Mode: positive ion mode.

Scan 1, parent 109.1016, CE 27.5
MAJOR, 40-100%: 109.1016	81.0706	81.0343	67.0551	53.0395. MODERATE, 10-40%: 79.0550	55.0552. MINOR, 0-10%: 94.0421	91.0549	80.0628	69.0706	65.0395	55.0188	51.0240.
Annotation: Composition C8H13+; not identified further. Confidence 1.00.
Peaks: m/z 109.1016 precursor; m/z 81.0706 C6H9+; m/z 79.0550 C6H7+; m/z 69.0706 C5H9+; m/z 67.0551 C5H7+; m/z 65.0395 C5H5+; m/z 55.0552 C4H7+; m/z 53.0395 C4H5+

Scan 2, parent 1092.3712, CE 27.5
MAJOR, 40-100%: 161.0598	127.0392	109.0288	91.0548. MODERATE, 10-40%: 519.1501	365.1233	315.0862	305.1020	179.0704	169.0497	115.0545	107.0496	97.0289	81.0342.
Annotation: Fragments with one fitting formula: 127.0392 C6H7O3+, 115.0545 C9H7+, 109.0288 C6H5O2+, 107.0496 C7H7O+, 97.0289 C5H5O2+, 91.0548 C7H7+, 81.0342 C5H5O+. Often a marker: 91.0548 (benzyl or tropylium); isomers are possible. Formula: undetermined. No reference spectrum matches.

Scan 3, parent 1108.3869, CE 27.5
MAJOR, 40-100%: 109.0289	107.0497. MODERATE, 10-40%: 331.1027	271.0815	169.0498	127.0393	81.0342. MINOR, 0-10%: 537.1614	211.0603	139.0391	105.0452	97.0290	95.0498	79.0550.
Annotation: Tentatively CC(=O)OCC1OC(OC(CC(=O)OCc2ccc(OC3OC(CO)C(O)C(O)C3O)cc2)(Cc2ccccc2)C(=O)OCc2ccc(OC3OC(CO)C(O)C(O)C3O)cc2)C(OC(C)=O)C(OC(C)=O)C1OC(C)=O or a related isomer (C51H62O26, [M+NH4]+). Likely class: Organooxygen compounds. Confidence 0.52.
Candidates for C51H62O26 [M+NH4]+, with the chance of each: 0.29 CC(=O)OCC1OC(OC(CC(=O)OCc2ccc(OC3OC(CO)C(O)C(O)C3O)cc2)(Cc2ccccc2)C(=O)OCc2ccc(OC3OC(CO)C(O)C(O)C3O)cc2)C(OC(C)=O)C(OC(C)=O)C1OC(C)=O; 0.18 CC(=O)OCC1OC(Oc2ccc(COC(=O)C(CC(=O)OCc3ccc(OC4OC(CO)C(O)C(O)C4O)cc3)(Cc3ccccc3)OC3OC(COC(C)=O)C(O)C(OC(C)=O)C3OC(C)=O)cc2)C(O)C(O)C1O; 0.53 something else
Peaks: m/z 331.1027 C14H19O9+; m/z 271.0815 C12H15O7+; m/z 211.0603 C10H11O5+; m/z 169.0498 C8H9O4+; m/z 139.0391 C7H7O3+; m/z 127.0393 C6H7O3+; m/z 109.0289 C6H5O2+; m/z 107.0497 C7H7O+; m/z 97.0290 C5H5O2+; m/z 81.0342 C5H5O+

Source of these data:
Source given for the study: Arundina graminifolia
Instrument: Q Exactive
Dataset: Reference metabolome of Arundina graminifolia, several tissues, redundant spectra removed
